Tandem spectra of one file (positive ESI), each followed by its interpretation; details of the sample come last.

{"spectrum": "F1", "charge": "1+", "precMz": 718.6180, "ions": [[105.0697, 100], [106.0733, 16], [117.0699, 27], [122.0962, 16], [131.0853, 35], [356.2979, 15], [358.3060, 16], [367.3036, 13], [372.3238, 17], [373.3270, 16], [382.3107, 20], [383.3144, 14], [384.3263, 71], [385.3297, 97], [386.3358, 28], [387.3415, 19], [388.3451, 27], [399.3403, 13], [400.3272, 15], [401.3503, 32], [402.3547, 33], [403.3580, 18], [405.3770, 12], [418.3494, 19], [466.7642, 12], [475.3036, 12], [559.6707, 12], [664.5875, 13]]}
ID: Mass differences fit 3 H2O to 664.5875. Fragments with one fitting formula: 131.0853 C10H11+, 117.0699 C9H9+, 105.0697 C8H9+. It comes off at 1363 s.

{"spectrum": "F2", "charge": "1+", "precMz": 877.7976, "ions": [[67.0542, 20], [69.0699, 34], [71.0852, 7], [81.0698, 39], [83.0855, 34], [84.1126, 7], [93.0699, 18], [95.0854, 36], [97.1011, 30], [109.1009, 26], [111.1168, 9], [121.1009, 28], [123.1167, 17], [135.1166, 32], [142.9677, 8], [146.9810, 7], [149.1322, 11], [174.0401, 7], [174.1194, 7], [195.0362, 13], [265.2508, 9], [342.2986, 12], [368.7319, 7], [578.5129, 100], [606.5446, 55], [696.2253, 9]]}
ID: Fragments with one fitting formula: 95.0854 C7H11+, 81.0698 C6H9+, 69.0699 C5H9+. It comes off at 1409 s.

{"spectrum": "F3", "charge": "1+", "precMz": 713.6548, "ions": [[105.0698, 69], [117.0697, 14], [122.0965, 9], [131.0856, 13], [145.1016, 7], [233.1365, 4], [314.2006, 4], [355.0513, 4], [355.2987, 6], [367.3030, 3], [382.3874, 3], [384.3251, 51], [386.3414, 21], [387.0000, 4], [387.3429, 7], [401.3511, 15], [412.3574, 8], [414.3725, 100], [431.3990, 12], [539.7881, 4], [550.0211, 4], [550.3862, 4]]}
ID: Formula candidates: C46H85N2O3+ (80% of fragment height). The first would be C46H84N2O3 as [M+H]+. Fragments with one fitting formula: 131.0856 C10H11+, 117.0697 C9H9+, 105.0698 C8H9+. It comes off at 1342 s.

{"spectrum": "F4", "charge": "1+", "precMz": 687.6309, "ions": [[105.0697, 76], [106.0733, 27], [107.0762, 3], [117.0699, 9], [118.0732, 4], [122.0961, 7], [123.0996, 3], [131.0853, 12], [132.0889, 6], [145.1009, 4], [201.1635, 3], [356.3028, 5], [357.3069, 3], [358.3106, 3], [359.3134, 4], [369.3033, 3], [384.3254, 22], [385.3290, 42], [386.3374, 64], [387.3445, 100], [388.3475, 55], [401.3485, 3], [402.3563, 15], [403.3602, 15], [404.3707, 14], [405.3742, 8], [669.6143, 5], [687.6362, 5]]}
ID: Fragments with one fitting formula: 131.0853 C10H11+, 117.0699 C9H9+, 105.0697 C8H9+. It comes off at 1368 s.

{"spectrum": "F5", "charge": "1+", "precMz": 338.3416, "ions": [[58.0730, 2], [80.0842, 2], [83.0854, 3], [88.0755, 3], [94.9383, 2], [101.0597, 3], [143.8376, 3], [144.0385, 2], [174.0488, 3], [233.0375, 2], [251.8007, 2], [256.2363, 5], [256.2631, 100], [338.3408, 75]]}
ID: Formula candidates: C22H44NO+ (46% of fragment height). The first would be C22H43NO as [M+H]+. It comes off at 1346 s.

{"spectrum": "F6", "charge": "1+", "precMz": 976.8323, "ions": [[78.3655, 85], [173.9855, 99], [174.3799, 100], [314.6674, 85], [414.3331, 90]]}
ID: Tentative composition C63H110NO6+. Much of the strong signal is not assigned to this ion. It comes off at 1385 s.

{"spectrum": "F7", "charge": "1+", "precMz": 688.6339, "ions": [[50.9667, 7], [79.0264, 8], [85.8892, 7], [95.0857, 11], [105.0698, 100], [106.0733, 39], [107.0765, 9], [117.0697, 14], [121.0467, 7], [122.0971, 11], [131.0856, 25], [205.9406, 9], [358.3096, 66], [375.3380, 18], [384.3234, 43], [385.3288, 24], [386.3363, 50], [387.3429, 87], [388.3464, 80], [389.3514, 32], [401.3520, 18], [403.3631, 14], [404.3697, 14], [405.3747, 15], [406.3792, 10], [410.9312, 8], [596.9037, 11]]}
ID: Fragments with one fitting formula: 131.0856 C10H11+, 117.0697 C9H9+, 105.0698 C8H9+. It comes off at 1392 s.

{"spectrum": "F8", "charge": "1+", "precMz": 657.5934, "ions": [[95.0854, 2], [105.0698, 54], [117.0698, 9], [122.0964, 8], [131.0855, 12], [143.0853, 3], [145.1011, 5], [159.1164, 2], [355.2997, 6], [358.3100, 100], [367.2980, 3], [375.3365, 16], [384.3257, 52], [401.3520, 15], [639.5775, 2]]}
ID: Tentative composition C42H77N2O3+. It comes off at 1335 s.

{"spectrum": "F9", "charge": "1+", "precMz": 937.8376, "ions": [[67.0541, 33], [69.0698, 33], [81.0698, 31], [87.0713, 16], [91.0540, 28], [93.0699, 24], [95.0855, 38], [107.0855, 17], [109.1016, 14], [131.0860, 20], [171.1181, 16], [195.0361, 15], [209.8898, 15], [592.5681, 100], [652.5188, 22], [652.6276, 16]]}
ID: Fragments with one fitting formula: 95.0855 C7H11+, 69.0698 C5H9+, 67.0541 C5H7+. It comes off at 1387 s.

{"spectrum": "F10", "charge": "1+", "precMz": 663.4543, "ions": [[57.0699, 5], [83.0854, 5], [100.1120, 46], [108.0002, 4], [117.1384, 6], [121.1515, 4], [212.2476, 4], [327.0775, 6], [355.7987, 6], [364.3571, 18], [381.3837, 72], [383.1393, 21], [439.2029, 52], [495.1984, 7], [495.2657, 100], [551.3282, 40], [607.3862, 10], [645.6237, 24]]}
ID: Tentative composition C42H64O4P+. The call may need more than this one scan. It comes off at 1325 s.
Candidates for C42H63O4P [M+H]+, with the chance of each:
  Tris(2,4-di-tert-butylphenyl)phosphate, CC(C)(C)c1ccc(OP(=O)(Oc2ccc(C(C)(C)C)cc2C(C)(C)C)Oc2ccc(C(C)(C)C)cc2C(C)(C)C)c(C(C)(C)C)c1 (0.10)
  tris[4-(2,4,4-trimethylpentan-2-yl)phenyl] phosphate, CC(C)(C)CC(C)(C)c1ccc(OP(=O)(Oc2ccc(C(C)(C)CC(C)(C)C)cc2)Oc2ccc(C(C)(C)CC(C)(C)C)cc2)cc1 (0.03)
  tris(4-octylphenyl) phosphate, CCCCCCCCc1ccc(OP(=O)(Oc2ccc(CCCCCCCC)cc2)Oc2ccc(CCCCCCCC)cc2)cc1 (0.03)
  none of these (0.84)

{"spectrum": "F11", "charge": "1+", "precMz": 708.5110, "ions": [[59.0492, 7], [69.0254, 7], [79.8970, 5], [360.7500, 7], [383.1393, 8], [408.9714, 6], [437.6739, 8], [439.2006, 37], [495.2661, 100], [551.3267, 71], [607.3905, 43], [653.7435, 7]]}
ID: Formula candidates: C44H71NO4P+ (70% of fragment height). Fragments with one fitting formula: 59.0492 C3H7O+. It comes off at 1398 s.

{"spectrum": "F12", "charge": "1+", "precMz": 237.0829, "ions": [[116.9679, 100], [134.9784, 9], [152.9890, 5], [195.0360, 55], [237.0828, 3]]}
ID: Probably not a sample metabolite as such: calcium adduct ion, CaC8H21O3S+. It comes off at 1404 s.

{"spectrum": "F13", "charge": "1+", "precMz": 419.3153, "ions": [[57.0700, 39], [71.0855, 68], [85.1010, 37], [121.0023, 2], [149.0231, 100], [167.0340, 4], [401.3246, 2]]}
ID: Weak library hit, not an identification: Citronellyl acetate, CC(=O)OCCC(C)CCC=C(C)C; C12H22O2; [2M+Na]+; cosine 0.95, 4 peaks. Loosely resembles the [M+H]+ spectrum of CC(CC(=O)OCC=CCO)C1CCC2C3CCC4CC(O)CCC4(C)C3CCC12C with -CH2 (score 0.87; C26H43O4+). Formula candidates: C26H43O4+ (72% of fragment height). The first would be C26H42O4 as [M+H]+. Fragments with one fitting formula: 85.1010 C6H13+, 71.0855 C5H11+, 57.0700 C4H9+. It comes off at 1420 s.

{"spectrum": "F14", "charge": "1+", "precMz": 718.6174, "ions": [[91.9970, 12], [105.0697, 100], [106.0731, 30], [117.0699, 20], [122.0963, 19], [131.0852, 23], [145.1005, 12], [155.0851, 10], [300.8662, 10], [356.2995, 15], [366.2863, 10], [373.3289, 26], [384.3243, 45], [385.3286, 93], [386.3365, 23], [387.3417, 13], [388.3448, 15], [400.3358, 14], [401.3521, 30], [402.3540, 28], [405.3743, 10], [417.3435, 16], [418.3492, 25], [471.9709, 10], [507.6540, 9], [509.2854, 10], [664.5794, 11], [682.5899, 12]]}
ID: Fragments with one fitting formula: 131.0852 C10H11+, 117.0699 C9H9+, 105.0697 C8H9+. It comes off at 1421 s.

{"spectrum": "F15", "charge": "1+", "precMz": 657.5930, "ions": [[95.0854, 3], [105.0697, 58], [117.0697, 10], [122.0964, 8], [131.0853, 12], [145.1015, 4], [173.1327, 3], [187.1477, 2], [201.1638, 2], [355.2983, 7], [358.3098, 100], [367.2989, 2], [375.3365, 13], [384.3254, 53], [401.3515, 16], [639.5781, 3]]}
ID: Tentative composition C42H77N2O3+. It comes off at 1471 s.

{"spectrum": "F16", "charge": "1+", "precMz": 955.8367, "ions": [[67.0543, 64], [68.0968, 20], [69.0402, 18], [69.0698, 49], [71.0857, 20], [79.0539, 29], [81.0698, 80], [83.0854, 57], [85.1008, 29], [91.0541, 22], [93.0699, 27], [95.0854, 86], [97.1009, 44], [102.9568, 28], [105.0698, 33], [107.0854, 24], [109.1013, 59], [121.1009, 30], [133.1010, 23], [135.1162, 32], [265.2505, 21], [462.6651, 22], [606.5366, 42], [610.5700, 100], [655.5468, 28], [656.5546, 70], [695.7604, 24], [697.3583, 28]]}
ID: Fragments with one fitting formula: 95.0854 C7H11+, 81.0698 C6H9+, 67.0543 C5H7+. It comes off at 1425 s.

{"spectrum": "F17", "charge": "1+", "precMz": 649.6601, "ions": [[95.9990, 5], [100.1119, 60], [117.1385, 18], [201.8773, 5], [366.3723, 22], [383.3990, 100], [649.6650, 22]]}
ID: [M+H]+ of C42H84N2O2; a weak lead is N-[6-(octadecanoylamino)hexyl]octadecanamide, CCCCCCCCCCCCCCCCCC(=O)NCCCCCCNC(=O)CCCCCCCCCCCCCCCCC or something close to it. Class: Fatty Acyls. It comes off at 1378 s.
Candidates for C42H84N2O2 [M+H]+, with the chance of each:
  N-[6-(octadecanoylamino)hexyl]octadecanamide, CCCCCCCCCCCCCCCCCC(=O)NCCCCCCNC(=O)CCCCCCCCCCCCCCCCC (0.37)
  none of these (0.63)

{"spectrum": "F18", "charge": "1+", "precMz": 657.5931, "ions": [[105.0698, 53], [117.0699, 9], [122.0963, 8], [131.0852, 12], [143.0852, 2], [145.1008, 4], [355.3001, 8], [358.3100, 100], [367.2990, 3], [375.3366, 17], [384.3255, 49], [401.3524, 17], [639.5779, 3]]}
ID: Tentative composition C42H77N2O3+. It comes off at 1383 s.

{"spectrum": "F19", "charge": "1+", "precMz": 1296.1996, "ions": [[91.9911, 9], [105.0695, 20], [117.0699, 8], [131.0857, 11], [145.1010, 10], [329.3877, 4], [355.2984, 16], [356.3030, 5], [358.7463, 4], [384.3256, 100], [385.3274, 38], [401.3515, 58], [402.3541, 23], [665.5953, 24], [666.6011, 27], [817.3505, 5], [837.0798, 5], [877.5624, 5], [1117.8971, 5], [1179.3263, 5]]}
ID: Fragments with one fitting formula: 145.1010 C11H13+, 131.0857 C10H11+, 105.0695 C8H9+. It comes off at 1358 s.

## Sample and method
Source: Homo sapiens
MS platform: Thermo Q Exactive Orbitrap
Sample metadata: genotype: wild type; method: reversed phase C30, positive mode; material: lung cancer cells; time: 24 hours; strain: A549; treatment: 10pc FBS and [U-13C6] glucose
Data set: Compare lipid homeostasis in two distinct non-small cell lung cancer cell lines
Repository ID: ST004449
